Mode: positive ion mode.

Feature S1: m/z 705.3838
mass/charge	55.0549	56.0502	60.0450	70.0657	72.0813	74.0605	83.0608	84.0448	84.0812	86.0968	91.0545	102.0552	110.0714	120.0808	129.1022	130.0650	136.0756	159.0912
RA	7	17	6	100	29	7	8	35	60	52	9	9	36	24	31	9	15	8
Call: By mass alone: 159.0912 C10H11N2+, 130.0650 C9H8N+, 120.0808 C8H10N+, 110.0714 C5H8N3+, 102.0552 C4H8NO2+, 91.0545 C7H7+, 86.0968 C5H12N+, 84.0812 C5H10N+, 84.0448 C4H6NO+, 83.0608 C4H7N2+, 74.0605 C3H8NO+, 72.0813 C4H10N+, 70.0657 C4H8N+, 60.0450 C2H6NO+, 56.0502 C3H6N+, 55.0549 C4H7+. Commonly read as 120.0808 (phenylalanine immonium), 110.0714 (histidine immonium), 86.0968 (leucine or isoleucine immonium), though other structures fit. RT = 2.5 min

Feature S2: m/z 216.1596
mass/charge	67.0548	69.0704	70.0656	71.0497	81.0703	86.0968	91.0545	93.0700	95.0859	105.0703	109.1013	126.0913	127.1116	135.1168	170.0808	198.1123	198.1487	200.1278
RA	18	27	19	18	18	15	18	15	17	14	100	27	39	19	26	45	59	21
ion	C5H7+	C5H9+	C4H8N+	C4H7O+	C6H9+	C5H12N+	C7H7+	C7H9+	C7H11+	C8H9+	C8H13+	C7H12NO+	C8H15O+	C10H15+	-	-	C11H20NO2+	C10H18NO3+
Call: Ion formula probably C11H22NO3+. RT = 2.5 min

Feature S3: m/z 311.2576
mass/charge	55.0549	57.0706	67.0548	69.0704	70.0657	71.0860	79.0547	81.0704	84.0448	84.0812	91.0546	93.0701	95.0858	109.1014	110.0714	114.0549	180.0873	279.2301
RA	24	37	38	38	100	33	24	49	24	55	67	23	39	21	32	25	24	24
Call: By mass alone: 110.0714 C5H8N3+, 109.1014 C8H13+, 95.0858 C7H11+, 93.0701 C7H9+, 91.0546 C7H7+, 84.0812 C5H10N+, 84.0448 C4H6NO+, 81.0704 C6H9+, 79.0547 C6H7+, 71.0860 C5H11+, 70.0657 C4H8N+, 69.0704 C5H9+, 67.0548 C5H7+, 57.0706 C4H9+, 55.0549 C4H7+. Commonly read as 110.0714 (histidine immonium), 91.0546 (benzyl or tropylium), 84.0812 (lysine or pipecolate immonium), though other structures fit. RT = 1.3 min

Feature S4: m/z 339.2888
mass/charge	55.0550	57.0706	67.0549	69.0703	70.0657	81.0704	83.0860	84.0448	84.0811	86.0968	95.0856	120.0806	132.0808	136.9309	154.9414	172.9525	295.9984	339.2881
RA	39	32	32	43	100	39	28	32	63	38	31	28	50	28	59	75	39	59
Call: By mass alone: 132.0808 C9H10N+, 120.0806 C8H10N+, 95.0856 C7H11+, 86.0968 C5H12N+, 84.0811 C5H10N+, 84.0448 C4H6NO+, 83.0860 C6H11+, 81.0704 C6H9+, 70.0657 C4H8N+, 69.0703 C5H9+, 67.0549 C5H7+, 57.0706 C4H9+, 55.0550 C4H7+. Commonly read as 120.0806 (phenylalanine immonium), 86.0968 (leucine or isoleucine immonium), 84.0811 (lysine or pipecolate immonium), though other structures fit. RT = 1.3 min

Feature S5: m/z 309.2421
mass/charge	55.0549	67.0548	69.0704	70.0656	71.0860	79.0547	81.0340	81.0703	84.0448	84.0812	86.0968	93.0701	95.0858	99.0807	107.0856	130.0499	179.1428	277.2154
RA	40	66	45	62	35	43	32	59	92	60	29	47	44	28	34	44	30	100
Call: By mass alone: 107.0856 C8H11+, 99.0807 C6H11O+, 95.0858 C7H11+, 93.0701 C7H9+, 86.0968 C5H12N+, 84.0812 C5H10N+, 84.0448 C4H6NO+, 81.0703 C6H9+, 81.0340 C5H5O+, 79.0547 C6H7+, 71.0860 C5H11+, 70.0656 C4H8N+, 69.0704 C5H9+, 67.0548 C5H7+, 55.0549 C4H7+. Commonly read as 86.0968 (leucine or isoleucine immonium), 84.0812 (lysine or pipecolate immonium), 84.0448 (glutamate or glutamine fragment), though other structures fit. RT = 1.7 min

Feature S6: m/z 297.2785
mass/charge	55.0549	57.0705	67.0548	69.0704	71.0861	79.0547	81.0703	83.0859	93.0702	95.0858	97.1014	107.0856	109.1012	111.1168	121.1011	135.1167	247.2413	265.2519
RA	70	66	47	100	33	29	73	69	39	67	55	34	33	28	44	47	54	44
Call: By mass alone: 111.1168 C8H15+, 109.1012 C8H13+, 97.1014 C7H13+, 95.0858 C7H11+, 93.0702 C7H9+, 83.0859 C6H11+, 81.0703 C6H9+, 79.0547 C6H7+, 71.0861 C5H11+, 69.0704 C5H9+, 67.0548 C5H7+, 57.0705 C4H9+, 55.0549 C4H7+. RT = 1.0 min

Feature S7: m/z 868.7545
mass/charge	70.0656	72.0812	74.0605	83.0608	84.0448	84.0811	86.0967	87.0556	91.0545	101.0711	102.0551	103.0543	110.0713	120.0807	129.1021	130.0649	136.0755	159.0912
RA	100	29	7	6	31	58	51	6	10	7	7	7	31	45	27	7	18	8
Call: By mass alone: 159.0912 C10H11N2+, 130.0649 C9H8N+, 120.0807 C8H10N+, 110.0713 C5H8N3+, 103.0543 C8H7+, 102.0551 C4H8NO2+, 101.0711 C4H9N2O+, 91.0545 C7H7+, 87.0556 C3H7N2O+, 86.0967 C5H12N+, 84.0811 C5H10N+, 84.0448 C4H6NO+, 83.0608 C4H7N2+, 74.0605 C3H8NO+, 72.0812 C4H10N+, 70.0656 C4H8N+. Commonly read as 120.0807 (phenylalanine immonium), 110.0713 (histidine immonium), 86.0967 (leucine or isoleucine immonium), though other structures fit. RT = 2.5 min

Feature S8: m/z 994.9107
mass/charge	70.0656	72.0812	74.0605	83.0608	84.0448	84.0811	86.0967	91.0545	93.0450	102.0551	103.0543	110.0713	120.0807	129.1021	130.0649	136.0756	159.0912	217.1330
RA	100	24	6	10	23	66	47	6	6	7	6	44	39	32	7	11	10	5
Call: By mass alone: 159.0912 C10H11N2+, 130.0649 C9H8N+, 120.0807 C8H10N+, 110.0713 C5H8N3+, 103.0543 C8H7+, 102.0551 C4H8NO2+, 93.0450 C5H5N2+, 91.0545 C7H7+, 86.0967 C5H12N+, 84.0811 C5H10N+, 84.0448 C4H6NO+, 83.0608 C4H7N2+, 74.0605 C3H8NO+, 72.0812 C4H10N+, 70.0656 C4H8N+. Commonly read as 120.0807 (phenylalanine immonium), 110.0713 (histidine immonium), 86.0967 (leucine or isoleucine immonium), though other structures fit. RT = 2.5 min

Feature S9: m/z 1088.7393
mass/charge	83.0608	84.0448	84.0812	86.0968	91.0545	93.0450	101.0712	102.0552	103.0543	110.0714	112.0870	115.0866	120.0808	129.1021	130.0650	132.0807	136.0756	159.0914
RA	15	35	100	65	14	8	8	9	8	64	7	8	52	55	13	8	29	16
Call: By mass alone: 159.0914 C10H11N2+, 132.0807 C9H10N+, 130.0650 C9H8N+, 120.0808 C8H10N+, 115.0866 C5H11N2O+, 112.0870 C5H10N3+, 110.0714 C5H8N3+, 103.0543 C8H7+, 102.0552 C4H8NO2+, 101.0712 C4H9N2O+, 93.0450 C5H5N2+, 91.0545 C7H7+, 86.0968 C5H12N+, 84.0812 C5H10N+, 84.0448 C4H6NO+, 83.0608 C4H7N2+. Commonly read as 159.0914 (tryptophan immonium), 120.0808 (phenylalanine immonium), 110.0714 (histidine immonium), though other structures fit. RT = 2.5 min

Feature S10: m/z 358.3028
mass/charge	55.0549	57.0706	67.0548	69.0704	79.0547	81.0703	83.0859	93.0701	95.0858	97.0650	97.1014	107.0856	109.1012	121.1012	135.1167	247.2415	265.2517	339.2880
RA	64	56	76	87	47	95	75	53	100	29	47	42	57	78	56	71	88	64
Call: Probably MG 18:1, C21H40O4, as [M+H]+. What was isolated is the M+1 isotope of that ion. RT = 0.1 min

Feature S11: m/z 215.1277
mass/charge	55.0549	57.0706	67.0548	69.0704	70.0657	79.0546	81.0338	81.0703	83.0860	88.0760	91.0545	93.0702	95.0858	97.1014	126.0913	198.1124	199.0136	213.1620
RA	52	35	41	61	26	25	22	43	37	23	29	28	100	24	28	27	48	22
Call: Mass differences fit C5H8O4 to 83.0860, C6H10O4 to 69.0704. By mass alone: 97.1014 C7H13+, 95.0858 C7H11+, 93.0702 C7H9+, 83.0860 C6H11+, 81.0703 C6H9+, 81.0338 C5H5O+, 79.0546 C6H7+, 70.0657 C4H8N+, 69.0704 C5H9+, 67.0548 C5H7+, 57.0706 C4H9+, 55.0549 C4H7+. Commonly read as 70.0657 (proline immonium), though other structures fit. RT = 0.1 min

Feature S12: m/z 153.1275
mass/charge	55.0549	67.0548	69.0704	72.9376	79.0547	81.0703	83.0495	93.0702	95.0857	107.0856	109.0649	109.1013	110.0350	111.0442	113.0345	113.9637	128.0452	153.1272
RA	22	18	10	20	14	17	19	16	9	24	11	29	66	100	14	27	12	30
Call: C10H17O+; most likely C10H16O as [M+H]+. No structure assigned. RT = 2.5 min

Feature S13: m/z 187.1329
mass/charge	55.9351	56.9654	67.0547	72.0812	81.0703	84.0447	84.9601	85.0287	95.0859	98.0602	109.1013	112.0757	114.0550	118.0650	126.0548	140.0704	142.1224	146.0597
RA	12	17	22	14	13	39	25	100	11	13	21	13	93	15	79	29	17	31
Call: Ion formula probably C10H19O3+. Some main peaks are unassigned, so the spectrum may be mixed. RT = 1.9 min

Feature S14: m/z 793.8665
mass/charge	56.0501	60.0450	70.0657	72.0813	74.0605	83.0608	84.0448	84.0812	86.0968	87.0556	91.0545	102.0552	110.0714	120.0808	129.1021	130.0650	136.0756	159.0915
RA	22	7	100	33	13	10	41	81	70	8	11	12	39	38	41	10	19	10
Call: By mass alone: 159.0915 C10H11N2+, 130.0650 C9H8N+, 120.0808 C8H10N+, 110.0714 C5H8N3+, 102.0552 C4H8NO2+, 91.0545 C7H7+, 87.0556 C3H7N2O+, 86.0968 C5H12N+, 84.0812 C5H10N+, 84.0448 C4H6NO+, 83.0608 C4H7N2+, 74.0605 C3H8NO+, 72.0813 C4H10N+, 70.0657 C4H8N+, 60.0450 C2H6NO+, 56.0501 C3H6N+. Commonly read as 120.0808 (phenylalanine immonium), 110.0714 (histidine immonium), 86.0968 (leucine or isoleucine immonium), though other structures fit. RT = 2.5 min

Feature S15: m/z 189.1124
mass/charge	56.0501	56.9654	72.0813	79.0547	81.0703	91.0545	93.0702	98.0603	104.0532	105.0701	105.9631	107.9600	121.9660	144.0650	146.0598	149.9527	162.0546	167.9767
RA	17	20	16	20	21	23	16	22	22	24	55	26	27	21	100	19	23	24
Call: By mass alone: 81.0703 C6H9+, 72.0813 C4H10N+, 56.0501 C3H6N+. RT = 1.8 min

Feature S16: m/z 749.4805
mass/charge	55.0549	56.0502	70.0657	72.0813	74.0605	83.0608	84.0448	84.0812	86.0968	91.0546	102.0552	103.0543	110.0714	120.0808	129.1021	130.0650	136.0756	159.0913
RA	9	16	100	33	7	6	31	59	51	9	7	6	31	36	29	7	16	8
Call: By mass alone: 159.0913 C10H11N2+, 130.0650 C9H8N+, 120.0808 C8H10N+, 110.0714 C5H8N3+, 103.0543 C8H7+, 102.0552 C4H8NO2+, 91.0546 C7H7+, 86.0968 C5H12N+, 84.0812 C5H10N+, 84.0448 C4H6NO+, 83.0608 C4H7N2+, 74.0605 C3H8NO+, 72.0813 C4H10N+, 70.0657 C4H8N+, 56.0502 C3H6N+, 55.0549 C4H7+. Commonly read as 120.0808 (phenylalanine immonium), 110.0714 (histidine immonium), 86.0968 (leucine or isoleucine immonium), though other structures fit. RT = 2.5 min

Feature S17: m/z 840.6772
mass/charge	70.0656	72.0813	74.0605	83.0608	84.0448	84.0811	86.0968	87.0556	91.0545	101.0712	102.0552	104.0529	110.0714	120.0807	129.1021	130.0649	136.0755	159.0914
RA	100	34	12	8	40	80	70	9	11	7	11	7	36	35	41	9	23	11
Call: By mass alone: 159.0914 C10H11N2+, 130.0649 C9H8N+, 120.0807 C8H10N+, 110.0714 C5H8N3+, 102.0552 C4H8NO2+, 101.0712 C4H9N2O+, 91.0545 C7H7+, 87.0556 C3H7N2O+, 86.0968 C5H12N+, 84.0811 C5H10N+, 84.0448 C4H6NO+, 83.0608 C4H7N2+, 74.0605 C3H8NO+, 72.0813 C4H10N+, 70.0656 C4H8N+. Commonly read as 120.0807 (phenylalanine immonium), 110.0714 (histidine immonium), 86.0968 (leucine or isoleucine immonium), though other structures fit. RT = 2.5 min

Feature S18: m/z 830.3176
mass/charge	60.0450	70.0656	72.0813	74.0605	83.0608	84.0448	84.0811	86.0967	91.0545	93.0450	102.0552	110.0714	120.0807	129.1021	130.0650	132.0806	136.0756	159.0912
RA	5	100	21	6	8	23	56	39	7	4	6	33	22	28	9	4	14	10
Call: By mass alone: 159.0912 C10H11N2+, 130.0650 C9H8N+, 120.0807 C8H10N+, 110.0714 C5H8N3+, 102.0552 C4H8NO2+, 91.0545 C7H7+, 86.0967 C5H12N+, 84.0811 C5H10N+, 84.0448 C4H6NO+, 83.0608 C4H7N2+, 74.0605 C3H8NO+, 72.0813 C4H10N+, 70.0656 C4H8N+. Commonly read as 120.0807 (phenylalanine immonium), 110.0714 (histidine immonium), 86.0967 (leucine or isoleucine immonium), though other structures fit. RT = 2.5 min

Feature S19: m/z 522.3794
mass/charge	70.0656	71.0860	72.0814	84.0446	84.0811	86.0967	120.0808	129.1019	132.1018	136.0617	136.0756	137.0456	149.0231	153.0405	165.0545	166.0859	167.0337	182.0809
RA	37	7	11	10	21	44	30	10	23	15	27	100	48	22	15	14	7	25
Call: By mass alone: 120.0808 C8H10N+, 86.0967 C5H12N+, 84.0811 C5H10N+, 84.0446 C4H6NO+, 72.0814 C4H10N+, 71.0860 C5H11+, 70.0656 C4H8N+. Commonly read as 120.0808 (phenylalanine immonium), 84.0811 (lysine or pipecolate immonium), 70.0656 (proline immonium), though other structures fit. RT = 0.5 min

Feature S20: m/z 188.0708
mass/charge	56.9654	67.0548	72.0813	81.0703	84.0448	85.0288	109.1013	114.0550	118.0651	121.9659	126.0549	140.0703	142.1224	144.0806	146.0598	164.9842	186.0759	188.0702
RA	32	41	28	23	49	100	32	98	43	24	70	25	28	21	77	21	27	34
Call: The ion is C11H10NO2+. This scan alone may not settle the call. RT = 1.8 min

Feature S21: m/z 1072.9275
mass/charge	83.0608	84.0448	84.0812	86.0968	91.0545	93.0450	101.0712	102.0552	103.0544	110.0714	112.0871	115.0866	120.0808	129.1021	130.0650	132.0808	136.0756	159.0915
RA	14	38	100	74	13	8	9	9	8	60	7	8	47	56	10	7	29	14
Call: By mass alone: 159.0915 C10H11N2+, 132.0808 C9H10N+, 130.0650 C9H8N+, 120.0808 C8H10N+, 115.0866 C5H11N2O+, 112.0871 C5H10N3+, 110.0714 C5H8N3+, 103.0544 C8H7+, 102.0552 C4H8NO2+, 101.0712 C4H9N2O+, 93.0450 C5H5N2+, 91.0545 C7H7+, 86.0968 C5H12N+, 84.0812 C5H10N+, 84.0448 C4H6NO+, 83.0608 C4H7N2+. Commonly read as 120.0808 (phenylalanine immonium), 110.0714 (histidine immonium), 86.0968 (leucine or isoleucine immonium), though other structures fit. RT = 2.5 min

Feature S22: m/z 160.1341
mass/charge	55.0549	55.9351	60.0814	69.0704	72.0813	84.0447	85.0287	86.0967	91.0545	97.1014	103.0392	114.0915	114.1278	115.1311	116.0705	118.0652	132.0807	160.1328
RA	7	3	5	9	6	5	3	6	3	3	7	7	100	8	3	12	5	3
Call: By mass alone: 114.1278 C7H16N+, 114.0915 C6H12NO+, 86.0967 C5H12N+, 72.0813 C4H10N+, 69.0704 C5H9+, 55.0549 C4H7+. RT = 2.2 min

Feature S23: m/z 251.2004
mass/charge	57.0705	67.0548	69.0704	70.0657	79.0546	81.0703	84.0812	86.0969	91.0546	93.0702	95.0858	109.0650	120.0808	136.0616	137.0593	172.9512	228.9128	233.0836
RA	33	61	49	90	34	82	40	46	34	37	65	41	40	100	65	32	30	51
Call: By mass alone: 109.0650 C7H9O+, 95.0858 C7H11+, 93.0702 C7H9+, 91.0546 C7H7+, 86.0969 C5H12N+, 81.0703 C6H9+, 79.0546 C6H7+, 69.0704 C5H9+, 67.0548 C5H7+, 57.0705 C4H9+. Commonly read as 91.0546 (benzyl or tropylium), 86.0969 (leucine or isoleucine immonium), though other structures fit. RT = 1.8 min

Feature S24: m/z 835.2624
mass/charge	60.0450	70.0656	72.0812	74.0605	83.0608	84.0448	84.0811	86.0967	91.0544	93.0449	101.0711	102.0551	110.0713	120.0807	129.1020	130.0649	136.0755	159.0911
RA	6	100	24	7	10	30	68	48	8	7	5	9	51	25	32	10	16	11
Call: By mass alone: 130.0649 C9H8N+, 120.0807 C8H10N+, 110.0713 C5H8N3+, 102.0551 C4H8NO2+, 101.0711 C4H9N2O+, 93.0449 C5H5N2+, 91.0544 C7H7+, 86.0967 C5H12N+, 84.0811 C5H10N+, 84.0448 C4H6NO+, 83.0608 C4H7N2+, 74.0605 C3H8NO+, 72.0812 C4H10N+, 70.0656 C4H8N+, 60.0450 C2H6NO+. Commonly read as 120.0807 (phenylalanine immonium), 110.0713 (histidine immonium), 86.0967 (leucine or isoleucine immonium), though other structures fit. RT = 2.4 min

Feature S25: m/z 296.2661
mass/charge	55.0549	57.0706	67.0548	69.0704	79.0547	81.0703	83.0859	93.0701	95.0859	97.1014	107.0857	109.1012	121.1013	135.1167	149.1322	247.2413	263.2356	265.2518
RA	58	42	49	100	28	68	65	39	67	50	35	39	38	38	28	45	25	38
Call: A weak lead: FA 18:1;O methyl ester, C19H36O3, [M+H-H2O]+. What was isolated is the M+1 isotope of that ion. RT = 0.2 min

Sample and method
Source: Mus musculus
Acquired on: Q Exactive Plus
Study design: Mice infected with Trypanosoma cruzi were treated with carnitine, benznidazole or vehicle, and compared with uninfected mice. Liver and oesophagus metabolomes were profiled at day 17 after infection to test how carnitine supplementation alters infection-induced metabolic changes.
Strain: C3H/HeJ
Method: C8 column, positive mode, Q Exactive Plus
Time: 17 days after infection
Health: acute Chagas disease
Treatment: infected, carnitine
Material: liver
Project: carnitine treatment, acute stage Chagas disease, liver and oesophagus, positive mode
